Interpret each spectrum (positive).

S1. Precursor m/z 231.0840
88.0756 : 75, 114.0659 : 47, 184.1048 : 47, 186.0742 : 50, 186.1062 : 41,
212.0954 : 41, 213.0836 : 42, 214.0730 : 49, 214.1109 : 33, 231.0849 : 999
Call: Fragments with one fitting formula: 114.0659 C4H8N3O+, 88.0756 C4H10NO+. No formula scored well. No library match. Eluted at 0.3 min.

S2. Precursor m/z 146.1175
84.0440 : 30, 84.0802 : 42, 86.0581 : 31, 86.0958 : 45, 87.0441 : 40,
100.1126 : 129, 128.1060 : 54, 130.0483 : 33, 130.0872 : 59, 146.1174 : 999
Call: Composition C7H16NO2+; not identified further. Likely class: Carboxylic acids and derivatives. This scan alone may not settle the call. Eluted at 0.3 min.
Fragment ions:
- 146.1174 = C7H16NO2+ (precursor)
- 130.0872 = C6H12NO2+ (loss of CH4)
- 128.1060 = C7H14NO+ (loss of H2O)
- 100.1126 = C6H14N+ (loss of CH2O2)
- 87.0441 = C4H7O2+ (loss of C3H9N)
- 86.0958 = C5H12N+ (loss of C2H4O2)
- 84.0802 = C5H10N+ (loss of C2H6O2)
- 84.0440 = C4H6NO+ (loss of C3H10O)

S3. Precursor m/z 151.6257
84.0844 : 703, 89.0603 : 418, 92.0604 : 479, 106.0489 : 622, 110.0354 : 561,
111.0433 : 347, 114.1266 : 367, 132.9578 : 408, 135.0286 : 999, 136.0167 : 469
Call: No formula scored well. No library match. Eluted at 0.3 min.

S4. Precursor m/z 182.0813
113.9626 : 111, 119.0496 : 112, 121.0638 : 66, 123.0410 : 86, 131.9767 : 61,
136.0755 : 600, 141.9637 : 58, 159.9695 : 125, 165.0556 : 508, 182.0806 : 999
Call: Composition C9H12NO3+; not identified further. This scan alone may not settle the call. Eluted at 0.3 min.

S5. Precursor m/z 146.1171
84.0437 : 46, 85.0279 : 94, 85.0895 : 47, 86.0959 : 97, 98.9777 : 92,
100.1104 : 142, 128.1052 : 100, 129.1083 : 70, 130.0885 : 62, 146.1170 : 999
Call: Best ion formula, uncertain: C7H16NO2+. Eluted at 0.3 min.

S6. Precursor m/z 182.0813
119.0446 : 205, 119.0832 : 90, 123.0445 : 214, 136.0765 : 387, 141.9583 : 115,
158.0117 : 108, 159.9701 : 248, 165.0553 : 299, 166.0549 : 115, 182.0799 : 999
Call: Likely formula C9H11NO3 ([M+H]+, ion C9H12NO3+). Eluted at 0.4 min.

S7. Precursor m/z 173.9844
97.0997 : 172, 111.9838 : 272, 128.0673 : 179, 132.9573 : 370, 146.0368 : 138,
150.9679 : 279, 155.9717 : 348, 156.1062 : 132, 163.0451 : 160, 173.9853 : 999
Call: Reads as inorganic or metal-containing ion. This scan alone may not settle the call. Eluted at 0.4 min.

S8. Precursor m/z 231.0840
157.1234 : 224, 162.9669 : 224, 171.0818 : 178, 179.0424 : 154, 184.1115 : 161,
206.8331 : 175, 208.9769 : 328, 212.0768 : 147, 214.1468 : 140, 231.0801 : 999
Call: No formula scored well. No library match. Eluted at 0.4 min.

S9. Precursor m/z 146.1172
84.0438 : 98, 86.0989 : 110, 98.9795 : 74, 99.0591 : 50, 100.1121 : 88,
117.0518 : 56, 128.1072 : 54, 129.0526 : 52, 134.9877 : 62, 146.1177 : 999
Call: Composition C7H16NO2+; not identified further. Eluted at 0.4 min.

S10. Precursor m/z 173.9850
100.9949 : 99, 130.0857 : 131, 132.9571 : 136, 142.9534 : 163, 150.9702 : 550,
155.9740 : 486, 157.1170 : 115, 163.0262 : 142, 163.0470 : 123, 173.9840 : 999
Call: Neutral losses: H2O to 155.9740. No formula scored well. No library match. Eluted at 0.4 min.

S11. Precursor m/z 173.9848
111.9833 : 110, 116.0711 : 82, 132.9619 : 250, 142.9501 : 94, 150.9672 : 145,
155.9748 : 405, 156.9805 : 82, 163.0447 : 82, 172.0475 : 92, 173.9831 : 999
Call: Neutral losses: H2O to 155.9748. No formula scored well. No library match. Eluted at 0.4 min.

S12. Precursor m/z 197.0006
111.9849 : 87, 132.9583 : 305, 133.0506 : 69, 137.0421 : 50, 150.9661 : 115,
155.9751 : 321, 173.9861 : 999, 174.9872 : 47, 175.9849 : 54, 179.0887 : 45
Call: Reads as inorganic or metal-containing ion. Eluted at 0.4 min.

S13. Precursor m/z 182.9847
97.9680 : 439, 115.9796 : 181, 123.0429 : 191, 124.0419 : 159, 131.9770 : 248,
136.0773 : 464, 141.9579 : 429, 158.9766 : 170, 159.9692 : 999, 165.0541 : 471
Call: Reads as inorganic or metal-containing ion. Eluted at 0.4 min.

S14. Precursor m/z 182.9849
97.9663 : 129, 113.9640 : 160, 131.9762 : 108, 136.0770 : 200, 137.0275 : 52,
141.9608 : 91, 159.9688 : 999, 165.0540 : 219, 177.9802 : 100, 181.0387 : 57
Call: Reads as inorganic or metal-containing ion. Eluted at 0.5 min.

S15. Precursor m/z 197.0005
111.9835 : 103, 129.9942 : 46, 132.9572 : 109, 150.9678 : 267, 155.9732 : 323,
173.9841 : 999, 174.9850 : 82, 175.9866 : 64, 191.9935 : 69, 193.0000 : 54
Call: Reads as inorganic or metal-containing ion. Eluted at 0.5 min.

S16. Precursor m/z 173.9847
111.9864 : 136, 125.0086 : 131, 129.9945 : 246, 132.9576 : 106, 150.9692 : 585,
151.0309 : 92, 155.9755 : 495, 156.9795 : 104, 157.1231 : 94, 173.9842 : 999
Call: Best ion formula, uncertain: C5H4NO4S+. This scan alone may not settle the call. Eluted at 0.5 min.

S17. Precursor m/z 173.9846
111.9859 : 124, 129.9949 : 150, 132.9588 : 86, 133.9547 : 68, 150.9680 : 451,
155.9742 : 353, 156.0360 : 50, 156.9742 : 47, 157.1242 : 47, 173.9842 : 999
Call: Reads as inorganic or metal-containing ion. Eluted at 0.5 min.

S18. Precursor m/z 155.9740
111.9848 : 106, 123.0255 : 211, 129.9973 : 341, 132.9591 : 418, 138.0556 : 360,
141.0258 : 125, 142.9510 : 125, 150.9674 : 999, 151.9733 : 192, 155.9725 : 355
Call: Reads as inorganic or metal-containing ion. Eluted at 0.5 min.

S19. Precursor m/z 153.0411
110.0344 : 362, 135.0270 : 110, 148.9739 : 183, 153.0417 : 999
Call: Best ion formula, uncertain: C5H5N4O2+. Eluted at 0.5 min.
Fragment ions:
- 153.0417 = C5H5N4O2+ (precursor)
- 110.0344 = C4H4N3O+ (loss of HNCO)
Ranked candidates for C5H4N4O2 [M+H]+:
- Oxypurinol, O=c1nc2[nH][nH]cc-2c(=O)[nH]1 0.36
- not listed 0.64

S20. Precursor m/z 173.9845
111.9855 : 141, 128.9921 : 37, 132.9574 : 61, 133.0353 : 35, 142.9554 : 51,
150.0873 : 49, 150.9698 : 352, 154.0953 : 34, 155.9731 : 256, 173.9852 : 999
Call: Reads as inorganic or metal-containing ion. Eluted at 0.5 min.

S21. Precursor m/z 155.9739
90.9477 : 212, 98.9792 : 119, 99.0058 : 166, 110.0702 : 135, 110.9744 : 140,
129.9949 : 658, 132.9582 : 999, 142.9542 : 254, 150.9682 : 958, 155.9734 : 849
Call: Reads as inorganic or metal-containing ion. Eluted at 0.5 min.

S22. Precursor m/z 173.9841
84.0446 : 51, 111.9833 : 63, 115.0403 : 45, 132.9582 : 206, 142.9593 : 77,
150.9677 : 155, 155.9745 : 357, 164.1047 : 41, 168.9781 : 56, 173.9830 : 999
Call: Reads as inorganic or metal-containing ion. Eluted at 0.5 min.

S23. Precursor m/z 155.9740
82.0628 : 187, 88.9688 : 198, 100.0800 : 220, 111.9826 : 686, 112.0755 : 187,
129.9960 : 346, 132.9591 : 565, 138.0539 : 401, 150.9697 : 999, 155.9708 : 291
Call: No formula scored well. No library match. Eluted at 0.5 min.

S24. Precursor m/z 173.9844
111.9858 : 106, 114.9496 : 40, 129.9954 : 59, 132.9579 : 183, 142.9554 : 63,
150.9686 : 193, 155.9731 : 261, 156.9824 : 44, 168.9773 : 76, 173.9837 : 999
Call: Reads as inorganic or metal-containing ion. Eluted at 0.6 min.

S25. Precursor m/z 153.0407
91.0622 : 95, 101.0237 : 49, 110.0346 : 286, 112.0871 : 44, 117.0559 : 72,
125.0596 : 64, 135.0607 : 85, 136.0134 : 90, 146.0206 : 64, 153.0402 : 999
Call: [M+H]+ of C5H4N4O2; best candidate, uncertain: Oxypurinol, O=c1nc2[nH][nH]cc-2c(=O)[nH]1. Eluted at 0.6 min.

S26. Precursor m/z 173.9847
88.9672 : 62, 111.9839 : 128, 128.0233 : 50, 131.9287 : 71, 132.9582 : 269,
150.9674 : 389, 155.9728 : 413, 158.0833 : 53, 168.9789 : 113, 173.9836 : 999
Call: Reads as inorganic or metal-containing ion. Eluted at 0.7 min.

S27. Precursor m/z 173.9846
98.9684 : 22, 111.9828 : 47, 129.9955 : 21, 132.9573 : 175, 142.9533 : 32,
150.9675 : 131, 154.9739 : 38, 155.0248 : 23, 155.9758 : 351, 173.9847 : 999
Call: Reads as inorganic or metal-containing ion. Eluted at 0.7 min.

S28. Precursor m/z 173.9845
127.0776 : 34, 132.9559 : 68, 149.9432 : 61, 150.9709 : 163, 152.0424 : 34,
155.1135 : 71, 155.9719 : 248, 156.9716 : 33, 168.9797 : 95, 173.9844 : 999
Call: Reads as inorganic or metal-containing ion. Eluted at 0.7 min.

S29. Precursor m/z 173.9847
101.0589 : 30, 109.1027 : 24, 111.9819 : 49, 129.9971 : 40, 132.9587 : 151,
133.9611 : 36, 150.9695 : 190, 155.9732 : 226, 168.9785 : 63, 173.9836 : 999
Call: Reads as inorganic or metal-containing ion. Eluted at 0.7 min.

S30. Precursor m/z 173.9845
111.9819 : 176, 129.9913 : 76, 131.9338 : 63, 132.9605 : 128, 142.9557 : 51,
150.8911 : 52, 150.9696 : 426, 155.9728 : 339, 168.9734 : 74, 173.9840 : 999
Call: Reads as inorganic or metal-containing ion. Eluted at 0.8 min.

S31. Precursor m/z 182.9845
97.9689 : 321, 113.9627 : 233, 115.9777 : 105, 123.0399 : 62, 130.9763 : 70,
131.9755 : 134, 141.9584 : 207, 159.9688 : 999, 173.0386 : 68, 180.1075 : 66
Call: Reads as inorganic or metal-containing ion. Eluted at 0.8 min.

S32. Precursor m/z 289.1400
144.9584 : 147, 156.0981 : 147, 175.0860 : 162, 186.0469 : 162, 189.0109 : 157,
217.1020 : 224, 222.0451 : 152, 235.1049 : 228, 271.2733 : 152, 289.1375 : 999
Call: No formula scored well. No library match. Eluted at 0.9 min.

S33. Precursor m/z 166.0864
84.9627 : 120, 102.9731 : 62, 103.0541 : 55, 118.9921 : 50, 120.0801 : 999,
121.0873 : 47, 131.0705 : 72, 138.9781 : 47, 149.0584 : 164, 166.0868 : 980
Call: Likely formula C9H11NO2 ([M+H]+, ion C9H12NO2+). This scan alone may not settle the call. Eluted at 0.9 min.
Fragment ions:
- 166.0868 = C9H12NO2+ (precursor)
- 120.0801 = C8H10N+ (loss of CH2O2)
- 103.0541 = C8H7+ (loss of CH5NO2)
Ranked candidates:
- Cinnamic acid, O=C(O)C=Cc1ccccc1 as [M+NH4]+ 0.16
- Phenylalanine, NC(Cc1ccccc1)C(=O)O as [M+H]+ 0.09
- not listed 0.75

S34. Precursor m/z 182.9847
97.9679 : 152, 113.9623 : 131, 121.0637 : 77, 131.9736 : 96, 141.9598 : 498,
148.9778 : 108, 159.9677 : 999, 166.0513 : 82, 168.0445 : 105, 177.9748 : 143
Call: Reads as inorganic or metal-containing ion. Eluted at 0.9 min.

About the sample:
Organism or sample type: Mus musculus
Instrument: maXis
Study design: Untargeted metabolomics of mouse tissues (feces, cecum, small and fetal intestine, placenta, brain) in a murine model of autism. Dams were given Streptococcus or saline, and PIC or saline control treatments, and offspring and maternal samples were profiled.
Study: CalTech murine model autism study
